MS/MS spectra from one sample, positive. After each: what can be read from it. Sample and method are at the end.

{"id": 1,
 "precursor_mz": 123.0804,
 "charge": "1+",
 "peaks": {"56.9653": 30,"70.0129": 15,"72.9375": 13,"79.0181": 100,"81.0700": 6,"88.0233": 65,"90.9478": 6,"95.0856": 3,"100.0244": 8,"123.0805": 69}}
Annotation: Ion C8H11O+, likely [M+H]+ of C8H10O; structure open. Retention time: 345 s.

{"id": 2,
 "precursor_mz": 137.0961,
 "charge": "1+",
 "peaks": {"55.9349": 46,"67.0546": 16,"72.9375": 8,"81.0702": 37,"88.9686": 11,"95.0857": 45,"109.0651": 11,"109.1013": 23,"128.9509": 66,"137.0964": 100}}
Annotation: The ion is C9H13O+. Retention time: 349 s.
Assigned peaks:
  67.0546 = C5H7+ (loss of C4H6O)
  81.0702 = C6H9+ (loss of C3H4O)
  95.0857 = C7H11+ (loss of C2H2O)
  109.0651 = C7H9O+ (loss of C2H4)
  109.1013 = C8H13+ (loss of CO)
  137.0964 = precursor

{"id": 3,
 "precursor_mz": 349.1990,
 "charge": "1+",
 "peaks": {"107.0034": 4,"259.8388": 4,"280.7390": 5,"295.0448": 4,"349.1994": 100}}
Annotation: Best ion formula, uncertain: C18H30NaO5+. This ion alone may not settle the call. Retention time: 353 s.

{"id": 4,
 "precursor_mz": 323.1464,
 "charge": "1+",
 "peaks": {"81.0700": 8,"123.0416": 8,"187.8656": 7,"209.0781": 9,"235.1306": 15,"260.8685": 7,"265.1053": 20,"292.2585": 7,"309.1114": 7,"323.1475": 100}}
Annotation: Best ion formula, uncertain: C15H24NaO6+. Retention time: 359 s.
Assigned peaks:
  81.0700 = C6H9+
  123.0416 = C5H8NaO2+
  209.0781 = C9H14NaO4+ (loss of C6H10O2)
  235.1306 = C12H20NaO3+ (loss of C3H4O3)
  265.1053 = C12H18NaO5+ (loss of C3H6O)
  323.1475 = precursor

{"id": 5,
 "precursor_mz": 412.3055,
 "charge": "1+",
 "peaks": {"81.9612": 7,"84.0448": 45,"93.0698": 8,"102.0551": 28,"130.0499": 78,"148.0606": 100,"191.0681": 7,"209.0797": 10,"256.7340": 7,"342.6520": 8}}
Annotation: Tentatively the lipid FA 18:1 amide of glutamic acid (C23H41NO5, [M+H]+). Retention time: 360 s.
Assigned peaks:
  84.0448 = C4H6NO+
  93.0698 = C7H9+
  102.0551 = C4H8NO2+
  130.0499 = C5H8NO3+
  148.0606 = C5H10NO4+

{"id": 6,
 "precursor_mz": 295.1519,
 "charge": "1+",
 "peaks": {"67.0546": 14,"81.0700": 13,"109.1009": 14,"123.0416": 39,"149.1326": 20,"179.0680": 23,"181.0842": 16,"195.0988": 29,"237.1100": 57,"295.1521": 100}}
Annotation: Ion C14H24NaO5+, likely [M+Na]+ of C14H24O5; structure open. Retention time: 360 s.
Assigned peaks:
  67.0546 = C5H7+
  81.0700 = C6H9+
  109.1009 = C8H13+ (loss of C6H11NaO5)
  123.0416 = C5H8NaO2+ (loss of C9H16O3)
  149.1326 = C11H17+ (loss of C3H7NaO5)
  179.0680 = C8H12NaO3+ (loss of C6H12O2)
  181.0842 = C8H14NaO3+ (loss of C6H10O2)
  195.0988 = C9H16NaO3+ (loss of C5H8O2)
  237.1100 = C11H18NaO4+ (loss of C3H6O)
  295.1521 = precursor

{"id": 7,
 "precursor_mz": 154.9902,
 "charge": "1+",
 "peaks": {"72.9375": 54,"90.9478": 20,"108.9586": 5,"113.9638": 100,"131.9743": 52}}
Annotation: Reads as inorganic or metal-containing ion. Retention time: 361 s.

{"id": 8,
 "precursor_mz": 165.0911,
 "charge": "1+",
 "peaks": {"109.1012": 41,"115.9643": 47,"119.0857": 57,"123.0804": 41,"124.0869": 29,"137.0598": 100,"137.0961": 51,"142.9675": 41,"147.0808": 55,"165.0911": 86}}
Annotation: Ion C10H13O2+, likely [M+H]+ of C10H12O2; structure open. Retention time: 362 s.
Structure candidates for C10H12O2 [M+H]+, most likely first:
  Thymoquinone, CC1=CC(=O)C(C(C)C)=CC1=O: 26%
  3-methyl-6-propan-2-ylcyclohexa-3,5-diene-1,2-dione, CC1=CC=C(C(C)C)C(=O)C1=O: 9%
  2-methyl-6-propan-2-ylcyclohexa-2,5-diene-1,4-dione, CC1=CC(=O)C=C(C(C)C)C1=O: 7%
  2-ethylidene-4-propan-2-ylcyclopent-4-ene-1,3-dione, CC=C1C(=O)C=C(C(C)C)C1=O: 5%
  2,6-dimethyl-2,3-dihydro-1-benzofuran-4-ol, Cc1cc(O)c2c(c1)OC(C)C2: 4%
  none of these: 49%
Assigned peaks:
  109.1012 = C8H13+ (loss of C2O2)
  119.0857 = C9H11+ (loss of CH2O2)
  123.0804 = C8H11O+ (loss of C2H2O)
  137.0598 = C8H9O2+ (loss of C2H4)
  137.0961 = C9H13O+ (loss of CO)
  147.0808 = C10H11O+ (loss of H2O)
  165.0911 = precursor

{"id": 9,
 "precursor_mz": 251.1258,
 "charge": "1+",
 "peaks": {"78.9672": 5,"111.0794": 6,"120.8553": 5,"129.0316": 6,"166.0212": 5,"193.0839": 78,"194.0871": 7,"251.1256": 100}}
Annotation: Best ion formula, uncertain: C12H20NaO4+. Retention time: 363 s.
Assigned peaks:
  193.0839 = C9H14NaO3+ (loss of C3H6O)
  251.1256 = precursor

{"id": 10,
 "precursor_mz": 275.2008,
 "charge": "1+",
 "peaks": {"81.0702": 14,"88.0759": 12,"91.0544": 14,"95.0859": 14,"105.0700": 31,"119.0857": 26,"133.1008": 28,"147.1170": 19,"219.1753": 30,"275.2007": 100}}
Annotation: Low-mass fragments fit 147.1170 C11H15+, 119.0857 C9H11+, 105.0700 C8H9+, 95.0859 C7H11+, 91.0544 C7H7+, 81.0702 C6H9+. Retention time: 365 s.

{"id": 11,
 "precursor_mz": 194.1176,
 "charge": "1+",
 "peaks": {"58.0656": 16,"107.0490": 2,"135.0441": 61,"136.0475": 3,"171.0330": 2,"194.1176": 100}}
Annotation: [M]+ of C11H16NO2; best candidate, uncertain: (4-carboxyphenyl)methyl-trimethylazanium, C[N+](C)(C)Cc1ccc(C(=O)O)cc1. Retention time: 370 s.
Structure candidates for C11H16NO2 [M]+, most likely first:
  (4-carboxyphenyl)methyl-trimethylazanium, C[N+](C)(C)Cc1ccc(C(=O)O)cc1: 56%
  (3-carboxyphenyl)methyl-trimethylazanium, C[N+](C)(C)Cc1cccc(C(=O)O)c1: 6%
  none of these: 38%
Assigned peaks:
  58.0656 = C3H8N+ (loss of C8H8O2)
  135.0441 = C8H7O2+ (loss of C3H9N)
  194.1176 = precursor

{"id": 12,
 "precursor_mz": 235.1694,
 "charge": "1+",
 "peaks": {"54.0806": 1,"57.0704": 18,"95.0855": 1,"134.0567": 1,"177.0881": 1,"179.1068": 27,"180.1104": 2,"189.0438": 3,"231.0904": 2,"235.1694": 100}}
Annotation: [M+H]+ of C15H22O2, probably 3,5-Ditert-butyl-4-hydroxybenzaldehyde, CC(C)(C)c1cc(C=O)cc(C(C)(C)C)c1O. Retention time: 373 s.
Structure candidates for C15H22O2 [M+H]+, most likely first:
  3,5-Ditert-butyl-4-hydroxybenzaldehyde, CC(C)(C)c1cc(C=O)cc(C(C)(C)C)c1O: 86%
  3,5-Di-tert-butylsalicylaldehyde, CC(C)(C)c1cc(C=O)c(O)c(C(C)(C)C)c1: 6%
  none of these: 8%
Assigned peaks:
  57.0704 = C4H9+ (*C(C)(C)C)
  95.0855 = C7H11+ (loss of C8H12O2)
  179.1068 = C11H15O2+ (*c1cc(C=O)cc(C(C)(C)C)c1O)
  235.1694 = precursor

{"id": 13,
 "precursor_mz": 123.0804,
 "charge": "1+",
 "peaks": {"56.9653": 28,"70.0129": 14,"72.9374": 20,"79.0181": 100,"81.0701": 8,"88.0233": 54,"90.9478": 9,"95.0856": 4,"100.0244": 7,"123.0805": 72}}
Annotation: Ion C8H11O+, likely [M+H]+ of C8H10O; structure open. Retention time: 376 s.

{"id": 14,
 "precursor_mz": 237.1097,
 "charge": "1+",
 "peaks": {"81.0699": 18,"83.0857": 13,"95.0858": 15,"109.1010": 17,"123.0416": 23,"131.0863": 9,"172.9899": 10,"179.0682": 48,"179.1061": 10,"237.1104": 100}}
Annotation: Best ion formula, uncertain: C11H18NaO4+. Retention time: 378 s.
Structure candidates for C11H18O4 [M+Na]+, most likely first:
  diethyl 2-[(E)-but-2-en-2-yl]propanedioate, CC=C(C)C(C(=O)OCC)C(=O)OCC: 8%
  dimethyl 2-hexylidenepropanedioate, CCCCCC=C(C(=O)OC)C(=O)OC: 7%
  none of these: 85%
Assigned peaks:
  81.0699 = C6H9+ (loss of C5H9NaO4)
  83.0857 = C6H11+ (loss of C5H7NaO4)
  95.0858 = C7H11+ (loss of C4H7NaO4)
  109.1010 = C8H13+ (loss of C3H5NaO4)
  123.0416 = C5H8NaO2+ (loss of C6H10O2)
  131.0863 = C10H11+ (loss of CH7NaO4)
  179.0682 = C8H12NaO3+ (loss of C3H6O)
  179.1061 = C11H15O2+ (loss of H3NaO2)
  237.1104 = precursor

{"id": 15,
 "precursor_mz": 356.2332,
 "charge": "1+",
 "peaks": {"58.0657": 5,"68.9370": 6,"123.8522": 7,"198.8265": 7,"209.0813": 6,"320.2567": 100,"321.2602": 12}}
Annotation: Neutral losses: HCl to 320.2567. Low-mass fragments fit 58.0657 C3H8N+. Retention time: 379 s.

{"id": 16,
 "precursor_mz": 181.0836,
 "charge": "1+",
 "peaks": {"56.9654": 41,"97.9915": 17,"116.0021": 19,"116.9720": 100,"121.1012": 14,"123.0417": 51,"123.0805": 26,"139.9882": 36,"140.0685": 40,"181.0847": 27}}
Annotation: Best ion formula, uncertain: C8H14NaO3+. The call may need more than this one scan. Some main peaks are unassigned, so the spectrum may be mixed. Retention time: 381 s.

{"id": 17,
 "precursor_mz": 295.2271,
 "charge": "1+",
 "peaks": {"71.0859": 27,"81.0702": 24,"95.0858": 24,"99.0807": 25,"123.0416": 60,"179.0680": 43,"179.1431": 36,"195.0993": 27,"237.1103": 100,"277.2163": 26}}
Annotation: The ion is C18H31O3+. Retention time: 386 s.
Assigned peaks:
  71.0859 = C5H11+
  81.0702 = C6H9+
  95.0858 = C7H11+
  99.0807 = C6H11O+ (loss of C12H20O2)
  179.1431 = C12H19O+ (loss of C6H12O2)
  277.2163 = C18H29O2+ (loss of H2O)

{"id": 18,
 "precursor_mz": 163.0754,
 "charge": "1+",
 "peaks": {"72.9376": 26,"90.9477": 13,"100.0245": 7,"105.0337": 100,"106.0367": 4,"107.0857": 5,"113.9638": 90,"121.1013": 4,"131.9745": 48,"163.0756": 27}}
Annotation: The ion is C10H11O2+. Some main peaks are unassigned, so the spectrum may be mixed. Retention time: 386 s.

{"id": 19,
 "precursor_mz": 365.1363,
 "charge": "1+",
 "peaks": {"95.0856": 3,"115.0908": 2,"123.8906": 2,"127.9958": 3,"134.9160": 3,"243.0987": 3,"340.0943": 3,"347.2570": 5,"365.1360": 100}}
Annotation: Best ion formula, uncertain: C20H22NaO5+. This scan alone may not settle the call. Retention time: 388 s.

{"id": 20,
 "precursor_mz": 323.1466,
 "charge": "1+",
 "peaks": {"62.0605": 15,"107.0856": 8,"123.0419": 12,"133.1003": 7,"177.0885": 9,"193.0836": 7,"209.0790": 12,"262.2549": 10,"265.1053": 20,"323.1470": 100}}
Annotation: Best ion formula, uncertain: C15H24NaO6+. Retention time: 389 s.
Assigned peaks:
  107.0856 = C8H11+
  123.0419 = C5H8NaO2+
  177.0885 = C9H14NaO2+ (loss of C6H10O4)
  193.0836 = C9H14NaO3+ (loss of C6H10O3)
  209.0790 = C9H14NaO4+ (loss of C6H10O2)
  265.1053 = C12H18NaO5+ (loss of C3H6O)
  323.1470 = precursor

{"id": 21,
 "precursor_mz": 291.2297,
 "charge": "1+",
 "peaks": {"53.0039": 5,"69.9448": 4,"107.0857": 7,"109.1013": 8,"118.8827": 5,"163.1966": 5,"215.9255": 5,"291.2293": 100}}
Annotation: The ion is C17H32NaO2+. This ion alone may not settle the call. Retention time: 391 s.

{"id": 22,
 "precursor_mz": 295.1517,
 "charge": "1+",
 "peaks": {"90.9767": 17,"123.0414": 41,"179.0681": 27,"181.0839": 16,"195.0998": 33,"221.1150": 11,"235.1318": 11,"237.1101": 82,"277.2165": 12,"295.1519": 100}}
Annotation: Ion C14H24NaO5+, likely [M+Na]+ of C14H24O5; structure open. Retention time: 393 s.
Structure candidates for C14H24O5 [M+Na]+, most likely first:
  CC(CC1COC(C)(C)O1)C1OC(C)(C)OC1C=O: 10%
  CC=CC1OC(C)(C)OC1C(O)C1COC(C)(C)O1: 5%
  none of these: 85%
Assigned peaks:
  123.0414 = C5H8NaO2+ (loss of C9H16O3)
  179.0681 = C8H12NaO3+ (loss of C6H12O2)
  181.0839 = C8H14NaO3+ (loss of C6H10O2)
  195.0998 = C9H16NaO3+ (loss of C5H8O2)
  221.1150 = C11H18NaO3+ (loss of C3H6O2)
  237.1101 = C11H18NaO4+ (loss of C3H6O)
  295.1519 = precursor

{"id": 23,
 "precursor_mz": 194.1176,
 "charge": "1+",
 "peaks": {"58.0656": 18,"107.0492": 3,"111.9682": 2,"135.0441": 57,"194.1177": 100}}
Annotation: [M]+ of C11H16NO2; best candidate, uncertain: (4-carboxyphenyl)methyl-trimethylazanium, C[N+](C)(C)Cc1ccc(C(=O)O)cc1. Retention time: 400 s.
Structure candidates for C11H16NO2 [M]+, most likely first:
  (4-carboxyphenyl)methyl-trimethylazanium, C[N+](C)(C)Cc1ccc(C(=O)O)cc1: 58%
  (3-carboxyphenyl)methyl-trimethylazanium, C[N+](C)(C)Cc1cccc(C(=O)O)c1: 6%
  none of these: 36%
Assigned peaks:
  58.0656 = C3H8N+ (loss of C8H8O2)
  107.0492 = C7H7O+ (loss of C4H9NO)
  135.0441 = C8H7O2+ (loss of C3H9N)
  194.1177 = precursor

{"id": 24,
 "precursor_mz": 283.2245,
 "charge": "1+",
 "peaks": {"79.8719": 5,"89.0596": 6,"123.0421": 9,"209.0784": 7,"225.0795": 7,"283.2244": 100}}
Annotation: Tentatively the lipid MG O-12:0 (C15H32O3, [M+Na]+). Retention time: 400 s.

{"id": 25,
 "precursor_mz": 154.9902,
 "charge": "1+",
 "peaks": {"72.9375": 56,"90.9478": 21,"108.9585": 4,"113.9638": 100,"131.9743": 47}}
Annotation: Reads as inorganic or metal-containing ion. Retention time: 401 s.

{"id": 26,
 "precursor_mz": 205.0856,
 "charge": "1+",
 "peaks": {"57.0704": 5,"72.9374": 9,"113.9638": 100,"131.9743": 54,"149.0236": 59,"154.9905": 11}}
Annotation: The ion is C12H13O3+. This scan alone may not settle the call. Some main peaks are unassigned, so the spectrum may be mixed. Retention time: 401 s.

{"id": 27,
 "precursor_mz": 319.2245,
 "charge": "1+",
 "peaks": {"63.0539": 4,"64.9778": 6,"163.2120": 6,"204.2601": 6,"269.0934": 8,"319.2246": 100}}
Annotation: The ion is C18H32NaO3+. This ion alone may not settle the call. Retention time: 403 s.

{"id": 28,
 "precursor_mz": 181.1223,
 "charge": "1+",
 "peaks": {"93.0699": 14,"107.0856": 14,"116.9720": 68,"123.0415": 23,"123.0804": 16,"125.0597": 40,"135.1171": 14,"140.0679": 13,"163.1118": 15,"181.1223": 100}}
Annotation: Ion C11H17O2+, likely [M+H]+ of C11H16O2; structure open. Retention time: 404 s.
Assigned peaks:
  93.0699 = C7H9+ (loss of C4H8O2)
  107.0856 = C8H11+ (loss of C3H6O2)
  123.0804 = C8H11O+ (loss of C3H6O)
  125.0597 = C7H9O2+ (loss of C4H8)
  135.1171 = C10H15+ (loss of CH2O2)
  163.1118 = C11H15O+ (loss of H2O)
  181.1223 = precursor

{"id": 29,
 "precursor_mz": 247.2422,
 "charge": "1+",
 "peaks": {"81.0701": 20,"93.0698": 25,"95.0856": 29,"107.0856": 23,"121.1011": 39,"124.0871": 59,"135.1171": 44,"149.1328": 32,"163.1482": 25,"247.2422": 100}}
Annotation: The ion is C18H31+. Retention time: 406 s.
Assigned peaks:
  81.0701 = C6H9+ (loss of C12H22)
  93.0698 = C7H9+ (loss of C11H22)
  95.0856 = C7H11+ (loss of C11H20)
  107.0856 = C8H11+ (loss of C10H20)
  121.1011 = C9H13+ (loss of C9H18)
  135.1171 = C10H15+ (loss of C8H16)
  149.1328 = C11H17+ (loss of C7H14)
  163.1482 = C12H19+ (loss of C6H12)
  247.2422 = precursor

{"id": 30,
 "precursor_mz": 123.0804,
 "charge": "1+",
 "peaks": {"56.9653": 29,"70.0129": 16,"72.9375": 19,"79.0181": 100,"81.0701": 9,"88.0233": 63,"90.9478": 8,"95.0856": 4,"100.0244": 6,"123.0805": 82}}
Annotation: Ion C8H11O+, likely [M+H]+ of C8H10O; structure open. Retention time: 406 s.

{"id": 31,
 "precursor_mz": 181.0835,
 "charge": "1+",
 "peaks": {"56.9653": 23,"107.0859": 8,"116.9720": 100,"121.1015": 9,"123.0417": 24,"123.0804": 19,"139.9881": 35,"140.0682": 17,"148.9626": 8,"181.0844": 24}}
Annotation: Best ion formula, uncertain: C8H14NaO3+. May be an in-source fragment. Some main peaks are unassigned, so the spectrum may be mixed. Retention time: 415 s.

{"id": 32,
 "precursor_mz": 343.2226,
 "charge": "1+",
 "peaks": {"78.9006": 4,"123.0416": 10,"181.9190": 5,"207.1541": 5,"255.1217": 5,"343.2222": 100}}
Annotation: Best ion formula, uncertain: C17H31N2O5+. Retention time: 418 s.

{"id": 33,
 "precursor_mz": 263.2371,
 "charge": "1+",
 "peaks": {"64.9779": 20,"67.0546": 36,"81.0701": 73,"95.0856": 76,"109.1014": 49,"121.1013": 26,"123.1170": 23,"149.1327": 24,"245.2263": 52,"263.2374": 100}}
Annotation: The ion is C18H31O+. Retention time: 418 s.
Assigned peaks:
  67.0546 = C5H7+ (loss of C13H24O)
  81.0701 = C6H9+ (loss of C12H22O)
  95.0856 = C7H11+ (loss of C11H20O)
  109.1014 = C8H13+ (loss of C10H18O)
  121.1013 = C9H13+ (loss of C9H18O)
  123.1170 = C9H15+ (loss of C9H16O)
  149.1327 = C11H17+ (loss of C7H14O)
  245.2263 = C18H29+ (loss of H2O)
  263.2374 = precursor

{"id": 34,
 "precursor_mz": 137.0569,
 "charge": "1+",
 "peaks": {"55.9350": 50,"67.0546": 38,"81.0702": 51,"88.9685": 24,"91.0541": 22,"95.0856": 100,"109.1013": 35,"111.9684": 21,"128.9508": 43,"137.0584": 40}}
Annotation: Best ion formula, uncertain: C6H10NaO2+. May be an in-source fragment. Retention time: 421 s.

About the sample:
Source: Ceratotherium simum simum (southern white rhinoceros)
Instrument: Q Exactive
Run details: setting: zoo; sex: female; extract: methanol-water (1:1); material: feces; method: C18 reverse phase, positive ESI, Q Exactive; latitude and longitude as deposited: 32.88 N, 117.23 W; health: healthy
Project: SD Zoo - Rhino fecal samples 2019
